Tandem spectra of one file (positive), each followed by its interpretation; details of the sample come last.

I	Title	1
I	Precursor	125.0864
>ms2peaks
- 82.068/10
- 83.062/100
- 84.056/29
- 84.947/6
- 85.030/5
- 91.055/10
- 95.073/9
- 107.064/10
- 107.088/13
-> No formula scored well. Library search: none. Observed at 8.4 min.

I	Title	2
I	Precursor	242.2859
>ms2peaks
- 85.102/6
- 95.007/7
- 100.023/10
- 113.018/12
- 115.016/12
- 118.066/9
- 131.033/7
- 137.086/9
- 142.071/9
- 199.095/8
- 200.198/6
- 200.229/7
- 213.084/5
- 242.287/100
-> Best ion formula, uncertain: C16H36N+. This scan alone may not settle the call. Observed at 8.5 min.

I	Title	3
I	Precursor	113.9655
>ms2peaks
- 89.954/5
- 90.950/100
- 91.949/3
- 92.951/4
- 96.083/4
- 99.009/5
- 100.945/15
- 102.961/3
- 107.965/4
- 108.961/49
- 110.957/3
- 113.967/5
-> Likely iron adduct ion: FeC2H4NO+. Observed at 9.3 min.

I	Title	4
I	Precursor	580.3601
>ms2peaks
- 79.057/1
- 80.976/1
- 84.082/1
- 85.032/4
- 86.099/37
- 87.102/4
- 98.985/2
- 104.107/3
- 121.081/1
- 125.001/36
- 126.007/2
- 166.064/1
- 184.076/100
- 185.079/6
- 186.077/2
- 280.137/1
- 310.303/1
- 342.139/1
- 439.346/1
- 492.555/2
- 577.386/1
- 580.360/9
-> C28H55NO9P+; most likely C28H54NO9P as [M+H]+. No structure assigned. Class: Glycerophospholipids. Observed at 8.8 min.
Peak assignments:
  184.076: C12H10NO+
  580.360: precursor

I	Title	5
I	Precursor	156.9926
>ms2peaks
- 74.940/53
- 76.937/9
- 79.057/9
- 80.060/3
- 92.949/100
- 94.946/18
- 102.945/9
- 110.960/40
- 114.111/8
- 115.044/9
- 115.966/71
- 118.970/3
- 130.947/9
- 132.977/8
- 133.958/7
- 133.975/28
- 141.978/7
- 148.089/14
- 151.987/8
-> Likely inorganic or metal-containing ion. Observed at 8.9 min.

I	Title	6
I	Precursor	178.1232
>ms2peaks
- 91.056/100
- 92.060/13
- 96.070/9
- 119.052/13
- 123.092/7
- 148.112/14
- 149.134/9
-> The ion is C11H16NO+. This scan alone may not settle the call. Observed at 8.6 min.
Structure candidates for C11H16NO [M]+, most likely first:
  18% (2-formylphenyl)methyl-trimethylazanium, C[N+](C)(C)Cc1ccccc1C=O
  16% trimethyl(phenacyl)azanium, C[N+](C)(C)CC(=O)c1ccccc1
  10% trimethyl-(4-methylbenzoyl)azanium, Cc1ccc(C(=O)[N+](C)(C)C)cc1
  56% none of these
Peak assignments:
  91.056: C7H7+ loss of C4H9NO
  148.112: C10H14N+ loss of CH2O

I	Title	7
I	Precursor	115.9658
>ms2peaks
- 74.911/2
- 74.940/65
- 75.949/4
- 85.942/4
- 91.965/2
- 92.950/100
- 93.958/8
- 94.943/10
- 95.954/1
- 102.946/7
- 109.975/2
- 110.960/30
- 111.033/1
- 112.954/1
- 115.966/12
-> Likely inorganic or metal-containing ion. Observed at 8.9 min.

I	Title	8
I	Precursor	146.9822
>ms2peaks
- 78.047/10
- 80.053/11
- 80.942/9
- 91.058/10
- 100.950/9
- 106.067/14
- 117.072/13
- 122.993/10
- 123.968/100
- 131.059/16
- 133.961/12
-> Likely inorganic or metal-containing ion. This scan alone may not settle the call. Observed at 8.6 min.

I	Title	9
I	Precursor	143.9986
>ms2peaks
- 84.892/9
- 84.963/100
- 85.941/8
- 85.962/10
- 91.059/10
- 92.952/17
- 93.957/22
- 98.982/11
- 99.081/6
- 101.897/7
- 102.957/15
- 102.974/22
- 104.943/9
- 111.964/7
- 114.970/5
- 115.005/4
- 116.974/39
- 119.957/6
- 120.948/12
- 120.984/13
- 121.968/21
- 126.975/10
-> Likely inorganic or metal-containing ion. This scan alone may not settle the call. Observed at 9.2 min.

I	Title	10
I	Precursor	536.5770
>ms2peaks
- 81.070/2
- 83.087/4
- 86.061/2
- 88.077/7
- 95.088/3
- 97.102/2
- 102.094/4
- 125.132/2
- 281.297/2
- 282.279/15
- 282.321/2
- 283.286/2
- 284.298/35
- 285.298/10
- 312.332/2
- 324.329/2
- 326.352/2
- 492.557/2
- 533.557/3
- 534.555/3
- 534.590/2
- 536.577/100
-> Tentatively N-octadecyloctadecanamide, CCCCCCCCCCCCCCCCCCNC(=O)CCCCCCCCCCCCCCCCC or a related isomer (C36H73NO, [M+H]+). This scan alone may not settle the call. Observed at 8.4 min.
Structure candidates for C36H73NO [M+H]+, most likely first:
  62% N-octadecyloctadecanamide, CCCCCCCCCCCCCCCCCCNC(=O)CCCCCCCCCCCCCCCCC
  38% none of these
Peak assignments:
  81.070: C6H9+
  86.061: C4H8NO+
  97.102: C7H13+
  125.132: C9H17+
  282.279: C18H36NO+
  284.298: C18H38NO+
  324.329: C21H42NO+
  536.577: precursor

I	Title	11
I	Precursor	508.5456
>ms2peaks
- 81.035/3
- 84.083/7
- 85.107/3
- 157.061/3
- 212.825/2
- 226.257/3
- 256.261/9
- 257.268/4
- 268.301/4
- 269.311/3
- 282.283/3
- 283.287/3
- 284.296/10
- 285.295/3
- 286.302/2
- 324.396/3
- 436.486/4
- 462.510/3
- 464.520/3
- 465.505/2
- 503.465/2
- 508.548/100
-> Best ion formula, uncertain: C34H70NO+. Observed at 8.4 min.

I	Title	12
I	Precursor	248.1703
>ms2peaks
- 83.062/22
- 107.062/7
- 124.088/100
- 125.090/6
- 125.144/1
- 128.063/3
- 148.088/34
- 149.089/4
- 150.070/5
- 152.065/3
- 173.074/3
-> The ion is C12H19N6+. What was isolated is the M+1 isotope of that ion. Observed at 8.7 min.

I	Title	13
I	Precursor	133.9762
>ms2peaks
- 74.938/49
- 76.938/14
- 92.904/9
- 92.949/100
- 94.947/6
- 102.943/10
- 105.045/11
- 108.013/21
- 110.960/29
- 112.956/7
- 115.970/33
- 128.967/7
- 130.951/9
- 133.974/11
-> Likely inorganic or metal-containing ion. Observed at 8.9 min.

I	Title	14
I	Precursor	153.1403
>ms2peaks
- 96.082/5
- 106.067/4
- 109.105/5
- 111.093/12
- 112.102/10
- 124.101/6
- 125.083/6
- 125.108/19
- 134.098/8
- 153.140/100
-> Mass differences fit C2H4 to 125.108, C3H6 to 111.093. Fragments with one fitting formula: 125.108 C7H13N2+, 96.082 C6H10N+. No formula scored well. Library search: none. Observed at 8.5 min.

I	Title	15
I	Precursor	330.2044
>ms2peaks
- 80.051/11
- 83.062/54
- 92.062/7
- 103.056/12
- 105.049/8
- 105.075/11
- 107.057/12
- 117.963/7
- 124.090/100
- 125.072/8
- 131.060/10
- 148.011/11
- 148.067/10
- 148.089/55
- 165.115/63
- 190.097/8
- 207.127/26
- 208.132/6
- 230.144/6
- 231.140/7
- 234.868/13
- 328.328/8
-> Fragments with one fitting formula: 83.062 C4H7N2+, 80.051 C5H6N+. No formula scored well. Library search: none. Observed at 8.7 min.

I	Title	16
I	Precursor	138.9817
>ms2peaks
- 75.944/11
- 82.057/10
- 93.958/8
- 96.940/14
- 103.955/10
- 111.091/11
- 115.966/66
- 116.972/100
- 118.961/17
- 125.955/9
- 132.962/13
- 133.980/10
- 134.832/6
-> Likely inorganic or metal-containing ion. Observed at 8.8 min.

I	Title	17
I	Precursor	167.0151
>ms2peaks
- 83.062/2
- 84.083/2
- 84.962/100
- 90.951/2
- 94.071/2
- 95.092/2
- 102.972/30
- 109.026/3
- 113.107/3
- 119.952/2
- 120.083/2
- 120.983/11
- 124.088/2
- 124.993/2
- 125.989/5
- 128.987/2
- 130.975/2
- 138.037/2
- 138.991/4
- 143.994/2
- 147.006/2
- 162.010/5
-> Likely inorganic or metal-containing ion. Observed at 9.2 min.

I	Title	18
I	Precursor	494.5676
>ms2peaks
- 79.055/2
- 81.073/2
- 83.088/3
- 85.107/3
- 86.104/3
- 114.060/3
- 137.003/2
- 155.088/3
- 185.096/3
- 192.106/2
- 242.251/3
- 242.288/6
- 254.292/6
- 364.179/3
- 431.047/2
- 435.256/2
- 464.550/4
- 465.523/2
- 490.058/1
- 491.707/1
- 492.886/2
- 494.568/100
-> Best ion formula, uncertain: C34H72N+. This scan alone may not settle the call. Observed at 8.5 min.

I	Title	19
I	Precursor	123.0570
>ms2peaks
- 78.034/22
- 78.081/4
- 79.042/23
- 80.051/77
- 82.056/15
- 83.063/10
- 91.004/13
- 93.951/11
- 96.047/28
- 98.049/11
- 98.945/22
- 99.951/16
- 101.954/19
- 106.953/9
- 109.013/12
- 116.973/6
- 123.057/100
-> Mass differences fit HCN to 96.047, HNCO to 80.051. Fragments with one fitting formula: 78.034 C5H4N+. No formula scored well. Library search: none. Observed at 9.0 min.

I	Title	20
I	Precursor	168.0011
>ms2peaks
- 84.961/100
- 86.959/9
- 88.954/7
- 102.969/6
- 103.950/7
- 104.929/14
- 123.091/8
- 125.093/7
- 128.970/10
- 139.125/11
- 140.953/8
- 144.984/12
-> Likely inorganic or metal-containing ion. This scan alone may not settle the call. Observed at 9.0 min.

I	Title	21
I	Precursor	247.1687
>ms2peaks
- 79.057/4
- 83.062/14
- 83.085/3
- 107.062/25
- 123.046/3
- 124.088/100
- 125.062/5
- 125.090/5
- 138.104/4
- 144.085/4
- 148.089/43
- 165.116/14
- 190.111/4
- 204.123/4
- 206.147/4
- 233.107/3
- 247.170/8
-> Best ion formula, uncertain: C12H19N6+. This scan alone may not settle the call. Observed at 8.8 min.
Peak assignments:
  83.062: C4H7N2+
  107.062: C6H7N2+
  124.088: C6H10N3+

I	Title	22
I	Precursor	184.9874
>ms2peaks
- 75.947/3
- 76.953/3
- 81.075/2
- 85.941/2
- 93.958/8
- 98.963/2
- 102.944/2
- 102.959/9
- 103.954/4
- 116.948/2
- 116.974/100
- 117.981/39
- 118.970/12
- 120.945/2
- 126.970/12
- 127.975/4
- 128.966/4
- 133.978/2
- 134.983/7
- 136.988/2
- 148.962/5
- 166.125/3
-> Likely inorganic or metal-containing ion. Observed at 8.9 min.

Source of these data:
Organism or sample type: Mus musculus
Mass spectrometer: maXis
Material: heart tissue
Health: acute Trypanosoma cruzi infection (Chagas disease)
Data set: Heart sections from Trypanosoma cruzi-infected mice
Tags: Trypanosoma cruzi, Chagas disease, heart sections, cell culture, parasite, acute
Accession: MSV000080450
